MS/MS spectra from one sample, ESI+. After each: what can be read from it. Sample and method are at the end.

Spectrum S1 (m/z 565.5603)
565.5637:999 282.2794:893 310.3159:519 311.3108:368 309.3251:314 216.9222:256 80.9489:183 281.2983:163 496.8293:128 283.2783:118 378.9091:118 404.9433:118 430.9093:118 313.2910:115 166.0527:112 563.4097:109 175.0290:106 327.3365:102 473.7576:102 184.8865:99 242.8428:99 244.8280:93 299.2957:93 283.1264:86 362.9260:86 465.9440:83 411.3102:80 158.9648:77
Composition C36H73N2O2+; not identified further. This scan alone may not settle the call. Retention time: 7.4 min.

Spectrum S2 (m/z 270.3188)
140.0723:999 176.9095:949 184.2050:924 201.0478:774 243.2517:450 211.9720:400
Tentative composition C18H40N+. This scan alone may not settle the call. Retention time: 6.8 min.

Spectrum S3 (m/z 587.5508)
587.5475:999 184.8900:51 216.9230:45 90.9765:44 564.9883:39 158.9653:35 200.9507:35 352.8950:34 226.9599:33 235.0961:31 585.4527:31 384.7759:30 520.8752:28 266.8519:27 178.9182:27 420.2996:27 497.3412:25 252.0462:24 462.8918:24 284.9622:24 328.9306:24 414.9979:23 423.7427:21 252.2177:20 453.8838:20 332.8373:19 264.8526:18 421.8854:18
Composition C36H72N2NaO2+; not identified further. Another ion of the same compound would help confirm this. Retention time: 7.4 min.

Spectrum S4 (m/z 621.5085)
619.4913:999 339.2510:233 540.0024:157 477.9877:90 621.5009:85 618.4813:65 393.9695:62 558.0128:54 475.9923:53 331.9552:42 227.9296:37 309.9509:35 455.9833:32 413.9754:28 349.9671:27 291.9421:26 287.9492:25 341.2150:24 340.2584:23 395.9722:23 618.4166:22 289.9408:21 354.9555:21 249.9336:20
Tentative formulas, best first: C38H69O6+, score 0.10. Retention time: 6.0 min.

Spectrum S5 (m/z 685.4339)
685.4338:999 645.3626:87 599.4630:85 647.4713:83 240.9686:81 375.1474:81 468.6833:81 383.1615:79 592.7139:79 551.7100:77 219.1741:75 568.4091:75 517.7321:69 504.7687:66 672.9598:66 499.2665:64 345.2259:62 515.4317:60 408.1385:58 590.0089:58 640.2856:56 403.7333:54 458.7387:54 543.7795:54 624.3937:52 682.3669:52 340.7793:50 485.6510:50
Composition C42H63NaO4P+; not identified further. Another ion of the same compound would help confirm this. Retention time: 6.2 min.

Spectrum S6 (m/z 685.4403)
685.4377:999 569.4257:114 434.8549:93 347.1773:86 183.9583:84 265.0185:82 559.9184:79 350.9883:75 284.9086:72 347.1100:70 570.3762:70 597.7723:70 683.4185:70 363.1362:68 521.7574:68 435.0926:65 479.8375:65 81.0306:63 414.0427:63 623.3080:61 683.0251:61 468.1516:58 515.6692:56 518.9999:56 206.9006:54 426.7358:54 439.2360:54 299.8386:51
Likely siloxane background ion. This scan alone may not settle the call. Retention time: 7.2 min.

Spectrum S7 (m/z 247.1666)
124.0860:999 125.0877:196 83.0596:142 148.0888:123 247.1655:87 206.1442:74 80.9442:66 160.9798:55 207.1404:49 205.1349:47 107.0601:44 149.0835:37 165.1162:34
Tentative composition C12H19N6+. Retention time: 6.8 min.

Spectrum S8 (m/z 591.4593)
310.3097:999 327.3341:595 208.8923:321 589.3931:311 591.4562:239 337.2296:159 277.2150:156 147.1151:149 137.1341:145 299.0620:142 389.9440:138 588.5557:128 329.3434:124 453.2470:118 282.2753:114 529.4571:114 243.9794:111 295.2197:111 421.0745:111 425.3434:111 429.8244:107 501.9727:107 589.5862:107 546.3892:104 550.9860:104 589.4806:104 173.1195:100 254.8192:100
Tentative composition C36H63O6+. This scan alone may not settle the call. Much of the strong signal is not assigned to this ion. Retention time: 6.2 min.

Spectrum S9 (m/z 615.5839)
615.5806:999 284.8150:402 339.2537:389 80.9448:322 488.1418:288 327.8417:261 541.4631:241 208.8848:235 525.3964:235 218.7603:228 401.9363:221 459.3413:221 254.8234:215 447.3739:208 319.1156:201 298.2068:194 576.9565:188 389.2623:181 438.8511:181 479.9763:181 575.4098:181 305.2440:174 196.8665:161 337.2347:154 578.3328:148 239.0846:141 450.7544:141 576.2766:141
Tentative composition C38H76N2NaO2+. Another ion of the same compound would help confirm this. Much of the strong signal is not assigned to this ion. Retention time: 6.1 min.

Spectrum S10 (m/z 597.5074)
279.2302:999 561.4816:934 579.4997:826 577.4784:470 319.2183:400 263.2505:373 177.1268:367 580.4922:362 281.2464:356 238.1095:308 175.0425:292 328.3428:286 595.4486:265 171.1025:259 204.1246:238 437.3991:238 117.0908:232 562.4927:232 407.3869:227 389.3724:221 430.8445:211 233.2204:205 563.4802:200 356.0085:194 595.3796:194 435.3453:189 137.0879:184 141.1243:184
Precursor loses H2O to 579.4997, 2 H2O to 561.4816. Tentative composition C36H69O6+. This scan alone may not settle the call. Retention time: 6.0 min.

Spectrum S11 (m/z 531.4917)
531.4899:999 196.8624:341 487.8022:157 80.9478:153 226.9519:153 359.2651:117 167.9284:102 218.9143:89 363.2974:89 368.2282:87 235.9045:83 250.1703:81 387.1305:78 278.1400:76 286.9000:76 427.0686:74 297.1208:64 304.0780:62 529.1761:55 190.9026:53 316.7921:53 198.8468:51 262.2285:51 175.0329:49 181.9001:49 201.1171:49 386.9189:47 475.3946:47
Tentative composition C32H64N2NaO2+. Another ion of the same compound would help confirm this. Much of the strong signal is not assigned to this ion. Retention time: 7.0 min.

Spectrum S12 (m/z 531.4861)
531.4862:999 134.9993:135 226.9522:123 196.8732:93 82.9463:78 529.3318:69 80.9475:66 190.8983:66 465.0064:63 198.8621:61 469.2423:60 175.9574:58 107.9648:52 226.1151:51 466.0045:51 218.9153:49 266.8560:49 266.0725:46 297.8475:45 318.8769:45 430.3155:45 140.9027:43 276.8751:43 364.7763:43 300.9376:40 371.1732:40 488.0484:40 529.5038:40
Composition C32H64N2NaO2+; not identified further. Another ion of the same compound would help confirm this. Retention time: 7.1 min.

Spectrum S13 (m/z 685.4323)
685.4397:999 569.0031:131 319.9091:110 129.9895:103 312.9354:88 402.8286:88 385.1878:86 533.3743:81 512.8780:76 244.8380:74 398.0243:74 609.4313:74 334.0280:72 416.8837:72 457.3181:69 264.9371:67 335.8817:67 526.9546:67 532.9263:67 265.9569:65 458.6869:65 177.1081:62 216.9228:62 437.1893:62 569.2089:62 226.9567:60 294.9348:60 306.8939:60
Likely siloxane background ion. This scan alone may not settle the call. Retention time: 7.2 min.

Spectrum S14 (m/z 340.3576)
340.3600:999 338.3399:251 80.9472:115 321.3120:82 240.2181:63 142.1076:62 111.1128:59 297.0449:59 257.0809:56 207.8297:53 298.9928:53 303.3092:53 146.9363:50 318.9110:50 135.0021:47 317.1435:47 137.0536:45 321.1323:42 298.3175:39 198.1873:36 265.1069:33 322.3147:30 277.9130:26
Tentative composition C22H46NO+. This scan alone may not settle the call. Retention time: 6.3 min.

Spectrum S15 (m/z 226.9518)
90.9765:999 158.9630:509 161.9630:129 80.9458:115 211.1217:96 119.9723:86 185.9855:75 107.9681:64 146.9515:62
Likely salt cluster ion: C3HO4F3Na3+. This scan alone may not settle the call. Retention time: 7.4 min.

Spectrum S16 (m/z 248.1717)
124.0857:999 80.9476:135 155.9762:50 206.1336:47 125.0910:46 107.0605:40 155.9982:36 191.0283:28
Tentative composition C12H19N6+. The selected precursor is its M+1 isotope peak. Retention time: 6.9 min.

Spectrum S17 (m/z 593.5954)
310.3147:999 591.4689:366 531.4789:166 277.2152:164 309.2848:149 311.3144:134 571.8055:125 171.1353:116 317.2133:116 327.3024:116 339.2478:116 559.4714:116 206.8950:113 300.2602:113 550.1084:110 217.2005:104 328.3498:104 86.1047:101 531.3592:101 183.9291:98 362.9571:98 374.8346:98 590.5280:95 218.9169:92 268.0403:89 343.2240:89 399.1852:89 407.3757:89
Tentative composition C38H77N2O2+. Much of the strong signal is not assigned to this ion. Retention time: 6.2 min.

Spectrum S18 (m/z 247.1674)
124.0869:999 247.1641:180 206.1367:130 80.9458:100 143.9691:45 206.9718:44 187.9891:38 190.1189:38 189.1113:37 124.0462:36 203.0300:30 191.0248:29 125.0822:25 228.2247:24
Tentative composition C12H19N6+. This scan alone may not settle the call. Retention time: 6.5 min.

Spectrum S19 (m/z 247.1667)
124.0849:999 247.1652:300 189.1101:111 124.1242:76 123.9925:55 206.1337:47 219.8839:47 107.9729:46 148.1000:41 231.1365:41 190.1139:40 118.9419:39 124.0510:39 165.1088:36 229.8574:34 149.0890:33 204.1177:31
Tentative composition C12H19N6+. This scan alone may not settle the call. Much of the strong signal is not assigned to this ion. Retention time: 6.0 min.

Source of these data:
Organism: Homo sapiens
Mass spectrometer: maXis
Preparation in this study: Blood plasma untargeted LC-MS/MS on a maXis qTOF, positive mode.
Sample: treatment: probe drugs (omeprazole, dextromethorphan, caffeine, midazolam); method: LC-MS/MS positive mode maXis; material: blood plasma; clinical group: before antibiotics; time: 030 min after dosing
Dataset: INN - Drug Metabolism Blood
Keywords: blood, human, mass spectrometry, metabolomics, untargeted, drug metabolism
